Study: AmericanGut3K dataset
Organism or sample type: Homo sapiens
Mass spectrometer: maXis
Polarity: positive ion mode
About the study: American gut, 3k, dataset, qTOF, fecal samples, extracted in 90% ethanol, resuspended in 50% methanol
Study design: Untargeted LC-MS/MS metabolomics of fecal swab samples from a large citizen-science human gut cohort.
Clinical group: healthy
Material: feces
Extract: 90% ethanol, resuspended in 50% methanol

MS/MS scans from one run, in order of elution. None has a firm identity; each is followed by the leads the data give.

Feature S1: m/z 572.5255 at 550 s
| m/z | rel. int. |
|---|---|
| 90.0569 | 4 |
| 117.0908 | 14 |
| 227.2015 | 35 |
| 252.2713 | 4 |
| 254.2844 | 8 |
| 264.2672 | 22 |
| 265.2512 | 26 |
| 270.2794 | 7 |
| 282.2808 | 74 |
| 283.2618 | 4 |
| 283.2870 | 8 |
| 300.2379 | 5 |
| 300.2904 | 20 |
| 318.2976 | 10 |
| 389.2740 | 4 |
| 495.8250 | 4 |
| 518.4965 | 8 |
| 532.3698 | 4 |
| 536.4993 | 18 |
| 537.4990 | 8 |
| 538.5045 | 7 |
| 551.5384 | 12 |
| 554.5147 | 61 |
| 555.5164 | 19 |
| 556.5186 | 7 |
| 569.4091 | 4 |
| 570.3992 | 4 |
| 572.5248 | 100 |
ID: Composition C34H70NO5+; not identified further.

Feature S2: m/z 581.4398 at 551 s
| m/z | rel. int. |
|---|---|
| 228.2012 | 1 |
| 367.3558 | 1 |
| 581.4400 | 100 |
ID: Ion formula probably C32H62NaO7+. Another ion of the same compound would help confirm this.

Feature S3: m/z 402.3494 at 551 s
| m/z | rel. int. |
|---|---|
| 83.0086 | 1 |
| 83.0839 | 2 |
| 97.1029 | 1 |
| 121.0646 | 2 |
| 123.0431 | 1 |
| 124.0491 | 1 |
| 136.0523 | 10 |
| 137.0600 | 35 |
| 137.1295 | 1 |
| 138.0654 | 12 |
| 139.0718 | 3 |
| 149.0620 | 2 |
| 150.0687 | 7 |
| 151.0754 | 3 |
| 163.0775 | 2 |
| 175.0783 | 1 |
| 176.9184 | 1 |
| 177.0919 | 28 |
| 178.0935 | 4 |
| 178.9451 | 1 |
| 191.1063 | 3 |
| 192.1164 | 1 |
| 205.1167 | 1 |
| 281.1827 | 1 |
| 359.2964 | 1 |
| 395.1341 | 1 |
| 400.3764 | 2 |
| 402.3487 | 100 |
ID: Small ions: 137.0600 C8H9O2+, 121.0646 C8H9O+. No confident formula. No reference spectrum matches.

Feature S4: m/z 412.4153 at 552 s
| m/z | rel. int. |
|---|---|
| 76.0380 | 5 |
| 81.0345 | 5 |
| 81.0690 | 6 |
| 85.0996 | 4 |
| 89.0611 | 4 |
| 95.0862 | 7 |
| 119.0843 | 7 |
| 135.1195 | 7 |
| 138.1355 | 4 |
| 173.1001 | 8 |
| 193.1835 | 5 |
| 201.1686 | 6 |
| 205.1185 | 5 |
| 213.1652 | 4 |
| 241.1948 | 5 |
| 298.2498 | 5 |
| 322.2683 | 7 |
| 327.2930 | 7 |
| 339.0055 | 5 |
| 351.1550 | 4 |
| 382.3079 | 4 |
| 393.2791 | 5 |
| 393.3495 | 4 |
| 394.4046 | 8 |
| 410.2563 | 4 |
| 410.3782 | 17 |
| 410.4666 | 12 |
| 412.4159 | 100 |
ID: Ion formula probably C26H54NO2+.

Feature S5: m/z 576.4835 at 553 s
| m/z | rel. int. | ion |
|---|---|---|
| 199.1702 | 8 | C12H23O2+ |
| 227.2003 | 100 | C14H27O2+ |
| 228.2030 | 16 |  |
| 229.2066 | 2 |  |
| 255.2328 | 10 | C16H31O2+ |
| 283.2637 | 3 |  |
| 559.4518 | 2 |  |
| 573.3544 | 2 |  |
| 576.4841 | 11 | C32H66NO7+ precursor |
ID: [M+NH4]+ of C32H62O7; a weak lead is CCCCCCCCCCCC(=O)OCCOCCOCCOCCOC(=O)CCCCCCCCCCC or something close to it.
Chance of each structure for C32H62O7 [M+NH4]+: CCCCCCCCCCCC(=O)OCCOCCOCCOCCOC(=O)CCCCCCCCCCC (65%) | not listed (35%)

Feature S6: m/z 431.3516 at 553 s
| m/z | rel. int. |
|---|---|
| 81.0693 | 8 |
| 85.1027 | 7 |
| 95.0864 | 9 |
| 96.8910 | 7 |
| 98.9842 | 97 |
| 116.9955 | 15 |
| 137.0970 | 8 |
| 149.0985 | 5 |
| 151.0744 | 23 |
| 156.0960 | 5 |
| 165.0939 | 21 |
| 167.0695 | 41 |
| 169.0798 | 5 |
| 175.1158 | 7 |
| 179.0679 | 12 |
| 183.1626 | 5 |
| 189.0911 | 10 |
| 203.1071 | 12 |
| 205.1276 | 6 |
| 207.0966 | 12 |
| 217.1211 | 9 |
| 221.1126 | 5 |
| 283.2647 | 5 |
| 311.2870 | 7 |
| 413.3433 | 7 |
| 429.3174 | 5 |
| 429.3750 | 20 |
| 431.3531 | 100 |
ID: Composition C28H47O3+; not identified further. A better scan would help confirm this.

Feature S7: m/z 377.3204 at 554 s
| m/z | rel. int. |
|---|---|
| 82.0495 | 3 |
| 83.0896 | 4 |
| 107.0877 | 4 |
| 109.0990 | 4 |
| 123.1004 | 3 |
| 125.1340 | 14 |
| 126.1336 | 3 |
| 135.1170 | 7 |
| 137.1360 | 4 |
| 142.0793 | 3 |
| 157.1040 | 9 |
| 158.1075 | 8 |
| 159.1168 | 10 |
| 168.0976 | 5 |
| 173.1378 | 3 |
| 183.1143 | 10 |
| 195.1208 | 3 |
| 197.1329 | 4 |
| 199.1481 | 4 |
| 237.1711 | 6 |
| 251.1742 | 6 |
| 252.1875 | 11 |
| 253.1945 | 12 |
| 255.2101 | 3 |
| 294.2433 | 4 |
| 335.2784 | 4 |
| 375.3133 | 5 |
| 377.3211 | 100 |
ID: Composition C28H41+; not identified further. A better scan would help confirm this.

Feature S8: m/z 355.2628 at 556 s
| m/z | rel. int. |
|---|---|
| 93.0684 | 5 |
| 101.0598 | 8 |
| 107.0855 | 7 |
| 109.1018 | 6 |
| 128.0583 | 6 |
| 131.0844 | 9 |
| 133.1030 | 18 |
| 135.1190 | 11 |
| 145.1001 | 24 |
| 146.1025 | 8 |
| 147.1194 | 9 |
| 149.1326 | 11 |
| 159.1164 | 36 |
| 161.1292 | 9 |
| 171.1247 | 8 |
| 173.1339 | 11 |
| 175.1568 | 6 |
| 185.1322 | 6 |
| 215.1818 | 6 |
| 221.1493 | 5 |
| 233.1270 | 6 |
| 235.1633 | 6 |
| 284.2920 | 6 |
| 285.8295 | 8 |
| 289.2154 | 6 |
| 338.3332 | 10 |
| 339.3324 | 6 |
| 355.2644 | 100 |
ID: Ion formula probably C24H35O2+.
